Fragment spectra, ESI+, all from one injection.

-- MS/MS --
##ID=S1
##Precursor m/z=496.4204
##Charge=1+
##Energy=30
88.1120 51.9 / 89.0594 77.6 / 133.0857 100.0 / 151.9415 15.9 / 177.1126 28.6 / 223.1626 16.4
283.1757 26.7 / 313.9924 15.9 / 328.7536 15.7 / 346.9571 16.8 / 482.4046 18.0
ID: Ion formula probably C26H58NO7+. (p = 0.68) The spectrum may be mixed. RT = 255 s

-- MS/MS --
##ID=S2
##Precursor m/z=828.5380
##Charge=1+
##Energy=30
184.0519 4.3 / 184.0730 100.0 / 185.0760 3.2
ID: Ion formula probably C44H79NO11P+. (p = 0.57). RT = 254 s.
Assigned peaks: 184.0730 = C5H15NO4P+
Structure candidates for C44H78NO11P [M+H]+, most likely first: CCCCCC=CCC1C(=CC2OC2CCCC(=O)OC(COC(=O)CCCCCCCCCCCCCCC)COP(=O)([O-])OCC[N+](C)(C)C)C(=O)CC1O: 20%; other: 80%

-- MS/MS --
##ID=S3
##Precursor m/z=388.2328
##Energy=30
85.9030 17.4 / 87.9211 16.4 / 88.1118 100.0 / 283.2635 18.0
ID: Ion formula probably C19H34NO7+. This ion alone may not settle the call. (p = 0.68) The spectrum may be mixed. RT = 254 s.
Assigned peaks: 88.1118 = C5H14N+

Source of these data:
Sample origin: Caenorhabditis elegans
Instrument: Thermo Orbitrap ID-X Tribrid
Medium: NGM plates with OP50, 51 mM NaCl
Time: day 1 adult
Genotype: osm-8(dr170) mutant
Material: whole worms (day 1 adults)
Method: positive mode lipidomics, C18
Sample: sample source: C.Elegans tissue
Project: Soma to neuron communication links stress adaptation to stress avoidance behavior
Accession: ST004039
